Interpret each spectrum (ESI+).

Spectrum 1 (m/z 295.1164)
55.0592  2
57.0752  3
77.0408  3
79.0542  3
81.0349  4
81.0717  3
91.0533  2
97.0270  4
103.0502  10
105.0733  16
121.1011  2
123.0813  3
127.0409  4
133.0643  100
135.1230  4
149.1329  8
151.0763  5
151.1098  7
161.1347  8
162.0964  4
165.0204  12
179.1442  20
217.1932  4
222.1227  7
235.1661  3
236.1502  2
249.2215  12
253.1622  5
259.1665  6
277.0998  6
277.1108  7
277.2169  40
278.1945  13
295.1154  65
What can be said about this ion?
Precursor loses C6H10O5 to 133.0643. Fragments with one fitting formula: 149.1329 C11H17+, 103.0502 C3H7N2O2+. No confident formula. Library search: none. Elutes at 0.7 min.

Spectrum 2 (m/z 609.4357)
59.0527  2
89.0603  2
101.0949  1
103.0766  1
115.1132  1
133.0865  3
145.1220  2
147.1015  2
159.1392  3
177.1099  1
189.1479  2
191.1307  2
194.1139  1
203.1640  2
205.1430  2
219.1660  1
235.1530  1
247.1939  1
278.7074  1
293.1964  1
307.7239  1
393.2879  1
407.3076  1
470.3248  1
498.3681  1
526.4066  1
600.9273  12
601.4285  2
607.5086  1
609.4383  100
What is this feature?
Fragments with one fitting formula: 133.0865 C6H13O3+, 89.0603 C4H9O2+. Commonly read as 133.0865 (polyethylene glycol unit), 89.0603 (polyethylene glycol unit), though other structures fit. No confident formula. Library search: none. Elutes at 0.6 min.

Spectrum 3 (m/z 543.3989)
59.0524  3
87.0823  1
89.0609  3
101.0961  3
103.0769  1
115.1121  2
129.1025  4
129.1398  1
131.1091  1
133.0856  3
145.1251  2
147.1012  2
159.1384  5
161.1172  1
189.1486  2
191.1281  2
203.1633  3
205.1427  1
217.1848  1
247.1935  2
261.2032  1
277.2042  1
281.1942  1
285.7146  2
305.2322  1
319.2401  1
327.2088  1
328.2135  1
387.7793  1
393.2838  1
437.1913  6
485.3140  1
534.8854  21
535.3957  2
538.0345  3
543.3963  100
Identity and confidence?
Fragments with one fitting formula: 159.1384 C9H19O2+, 129.1025 C6H13N2O+, 115.1121 C7H15O+. No confident formula. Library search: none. Elutes at 0.8 min.

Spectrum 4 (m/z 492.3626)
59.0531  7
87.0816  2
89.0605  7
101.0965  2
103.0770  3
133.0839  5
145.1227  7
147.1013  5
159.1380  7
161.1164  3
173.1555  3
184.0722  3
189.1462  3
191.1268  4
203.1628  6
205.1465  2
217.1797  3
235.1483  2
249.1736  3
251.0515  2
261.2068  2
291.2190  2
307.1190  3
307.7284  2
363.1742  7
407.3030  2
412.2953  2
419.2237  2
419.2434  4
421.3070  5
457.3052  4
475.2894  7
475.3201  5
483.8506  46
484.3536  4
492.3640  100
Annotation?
Fragments with one fitting formula: 145.1227 C8H17O2+, 101.0965 C6H13O+, 89.0605 C4H9O2+. Commonly read as 89.0605 (polyethylene glycol unit), though other structures fit. No confident formula. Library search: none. Elutes at 0.8 min.

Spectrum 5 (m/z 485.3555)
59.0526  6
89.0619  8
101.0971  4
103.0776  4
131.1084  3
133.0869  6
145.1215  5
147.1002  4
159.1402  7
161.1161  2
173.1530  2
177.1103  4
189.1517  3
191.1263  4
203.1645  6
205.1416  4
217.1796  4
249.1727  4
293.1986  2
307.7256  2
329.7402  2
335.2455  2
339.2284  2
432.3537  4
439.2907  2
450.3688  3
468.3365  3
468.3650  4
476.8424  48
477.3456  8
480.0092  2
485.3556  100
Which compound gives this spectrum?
Fragments with one fitting formula: 133.0869 C6H13O3+, 101.0971 C6H13O+. No confident formula. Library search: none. Elutes at 0.6 min.

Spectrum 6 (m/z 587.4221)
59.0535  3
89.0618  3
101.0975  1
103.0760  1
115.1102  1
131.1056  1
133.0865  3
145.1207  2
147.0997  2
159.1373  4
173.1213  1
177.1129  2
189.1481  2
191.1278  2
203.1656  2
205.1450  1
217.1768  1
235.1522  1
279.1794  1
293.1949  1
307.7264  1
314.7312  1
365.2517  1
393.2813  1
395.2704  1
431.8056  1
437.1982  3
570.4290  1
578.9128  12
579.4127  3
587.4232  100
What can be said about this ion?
Fragments with one fitting formula: 133.0865 C6H13O3+, 103.0760 C5H11O2+. Commonly read as 133.0865 (polyethylene glycol unit), though other structures fit. No confident formula. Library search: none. Elutes at 0.7 min.

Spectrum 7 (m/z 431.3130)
97.0632  2
105.0711  1
109.0645  1 C7H9O+
109.1022  1 C8H13+
119.0851  4 C9H11+
121.0651  1 C8H9O+
133.0641  20 C9H9O+
135.0807  1 C9H11O+
145.1014  2 C11H13+
149.0960  1 C10H13O+
151.0731  2
175.1126  1 C12H15O+
177.1250  5
187.1450  1
189.1570  1
201.1642  1 C15H21+
243.1691  1
263.1296  1 C15H19O4+
264.1268  3
269.1990  1
279.1206  5
280.1259  2
281.1433  1
285.1999  1
297.1353  16
297.2184  3
367.3005  7 C26H39O+
377.2823  3 C27H37O+
395.2931  26 C27H39O2+
396.1771  1
413.1978  1
413.3046  13 C27H41O3+
414.1901  2
414.2044  5
415.2100  6
431.3153  100 C27H43O4+ precursor
Annotation?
[M+H]+ of C27H42O4, probably CC(CCCC(C)C1CCC2C3C(O)CC4=CC(=O)CCC4(C)C3CCC12C)C(=O)O. Likely class: Steroids and steroid derivatives. (p = 0.72). Elutes at 0.7 min.
Chance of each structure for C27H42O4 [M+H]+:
CC(CCCC(C)C1CCC2C3C(O)CC4=CC(=O)CCC4(C)C3CCC12C)C(=O)O, p=72%
CC(CCCC(C)C1(O)CCC2C3CCC4=CC(=O)CCC4(C)C3CCC21C)C(=O)O, p=4%
something else, p=24%

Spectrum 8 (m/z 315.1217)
77.0389  3
95.0855  2
105.0329  15 C7H5O+
149.0595  100 C9H9O2+
194.9621  7
242.1931  4
280.2328  17
280.2759  2
297.2271  4
298.2245  5
298.2436  9
Identity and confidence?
Tentative composition C18H19O5+. This ion alone may not settle the call. (p = 0.61). Elutes at 0.7 min.

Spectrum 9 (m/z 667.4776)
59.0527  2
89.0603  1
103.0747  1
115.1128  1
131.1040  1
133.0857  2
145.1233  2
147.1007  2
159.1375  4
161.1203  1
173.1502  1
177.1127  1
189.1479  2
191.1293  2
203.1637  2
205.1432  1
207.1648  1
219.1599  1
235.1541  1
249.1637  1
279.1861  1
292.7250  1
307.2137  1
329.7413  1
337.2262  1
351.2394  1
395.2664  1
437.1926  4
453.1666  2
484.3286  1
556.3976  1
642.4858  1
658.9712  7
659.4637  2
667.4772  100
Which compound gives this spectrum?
Fragments with one fitting formula: 145.1233 C8H17O2+, 115.1128 C7H15O+, 89.0603 C4H9O2+. Commonly read as 89.0603 (polyethylene glycol unit), though other structures fit. No confident formula. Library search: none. Elutes at 0.8 min.

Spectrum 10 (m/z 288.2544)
55.0587  1
57.0741  1
57.0804  1
67.0579  1
70.0674  4
71.0880  1
81.0755  1
83.0884  1
88.0776  13
88.1235  1
95.0868  3
106.0874  29 C4H12NO2+
109.1024  1
119.0847  1
120.1029  1
127.0747  1
135.1194  2
149.1350  1
151.1608  1
191.1829  1
193.1958  1
211.2036  1
217.1990  1
226.2277  1
227.2013  27 C14H27O2+
235.2068  1
239.1700  1
253.2221  3
270.2459  7
271.1324  1
271.1600  1
271.1746  1
271.1918  2
271.2283  3 C16H31O3+
288.2551  100 C16H34NO3+ precursor
Best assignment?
Tentative composition C16H34NO3+. This scan alone may not settle the call. (p = 0.63). Elutes at 0.9 min.
Chance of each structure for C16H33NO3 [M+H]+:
Lauryl diethanolamide, CCCCCCCCCCCC(=O)N(CCO)CCO, p=34%
something else, p=66%

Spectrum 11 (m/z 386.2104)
83.0506  8
133.0653  5 C9H9O+
145.1014  3
173.0970  5 C12H13O+
175.0151  4 C6H8O4P+
201.1276  2
219.1014  2
227.0443  2
257.0563  11 C11H14O5P+
313.1210  93 C15H22O5P+
351.1955  2
369.1842  100 C19H30O5P+
386.2108  18 C19H33NO5P+ precursor
Best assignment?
Tentative composition C19H33NO5P+. (p = 0.57). Elutes at 0.8 min.

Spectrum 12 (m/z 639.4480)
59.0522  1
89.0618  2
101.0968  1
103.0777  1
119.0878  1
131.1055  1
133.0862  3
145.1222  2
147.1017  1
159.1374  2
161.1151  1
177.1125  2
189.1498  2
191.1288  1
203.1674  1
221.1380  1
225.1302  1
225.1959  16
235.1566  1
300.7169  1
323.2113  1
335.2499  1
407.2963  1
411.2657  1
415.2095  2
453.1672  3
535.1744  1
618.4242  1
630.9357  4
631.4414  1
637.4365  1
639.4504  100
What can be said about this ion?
Fragments with one fitting formula: 133.0862 C6H13O3+, 101.0968 C6H13O+. Commonly read as 133.0862 (polyethylene glycol unit), though other structures fit. No confident formula. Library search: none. Elutes at 0.6 min.

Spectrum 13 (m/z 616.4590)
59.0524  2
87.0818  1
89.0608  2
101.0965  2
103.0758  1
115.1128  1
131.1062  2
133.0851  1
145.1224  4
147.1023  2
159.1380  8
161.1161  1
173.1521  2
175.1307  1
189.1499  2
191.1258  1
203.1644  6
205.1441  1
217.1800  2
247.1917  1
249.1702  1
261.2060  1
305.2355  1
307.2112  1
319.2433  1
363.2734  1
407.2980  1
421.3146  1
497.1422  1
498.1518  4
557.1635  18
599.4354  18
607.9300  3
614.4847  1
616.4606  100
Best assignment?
Precursor loses NH3 to 599.4354. Fragments with one fitting formula: 147.1023 C7H15O3+, 115.1128 C7H15O+, 103.0758 C5H11O2+, 101.0965 C6H13O+. No confident formula. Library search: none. Elutes at 0.7 min.

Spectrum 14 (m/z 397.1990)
69.0392  2
85.0301  2
104.0626  2
107.0897  2
117.0725  4
119.0861  81 C9H11+
133.0648  8 C9H9O+
135.0806  9 C9H11O+
145.1160  2
159.1141  2
171.1121  2
199.1135  5
207.1036  3
263.1285  8 C15H19O4+
319.1919  2
337.1995  3
339.2269  5
388.7921  7
397.2036  100 C24H29O5+ precursor
What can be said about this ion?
The ion is C24H29O5+. This scan alone may not settle the call. (p = 0.91). Elutes at 0.8 min.
Chance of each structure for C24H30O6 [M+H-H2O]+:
Dimethyldibenzylidene sorbitol, Cc1ccc(C2OC3COC(c4ccc(C)c(C)c4)OC3C(C(O)CO)O2)cc1C, p=17%
Cc1ccc(C)c(C2OC3COC(c4cc(C)ccc4C)OC3C(C(O)CO)O2)c1, p=6%
something else, p=77%

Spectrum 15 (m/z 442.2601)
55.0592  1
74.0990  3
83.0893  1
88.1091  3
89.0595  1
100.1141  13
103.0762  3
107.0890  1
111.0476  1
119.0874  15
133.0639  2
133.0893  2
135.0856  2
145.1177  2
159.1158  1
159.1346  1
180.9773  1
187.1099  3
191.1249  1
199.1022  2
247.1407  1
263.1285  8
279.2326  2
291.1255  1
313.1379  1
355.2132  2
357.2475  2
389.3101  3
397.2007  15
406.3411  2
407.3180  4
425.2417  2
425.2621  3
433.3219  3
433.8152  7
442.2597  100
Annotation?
Fragments with one fitting formula: 103.0762 C5H11O2+, 89.0595 C4H9O2+. No confident formula. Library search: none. Elutes at 0.9 min.

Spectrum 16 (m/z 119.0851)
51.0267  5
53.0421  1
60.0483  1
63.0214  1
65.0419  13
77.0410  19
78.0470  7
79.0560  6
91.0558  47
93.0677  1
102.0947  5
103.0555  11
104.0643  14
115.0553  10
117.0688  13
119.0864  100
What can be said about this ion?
Tentative composition C9H11+. Possibly formed in the source. Elutes at 0.7 min.

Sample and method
Species: Homo sapiens
Material: postmortem serum
Clinical group: Sudden Infant Death Syndrome
Method: positive mode
Project: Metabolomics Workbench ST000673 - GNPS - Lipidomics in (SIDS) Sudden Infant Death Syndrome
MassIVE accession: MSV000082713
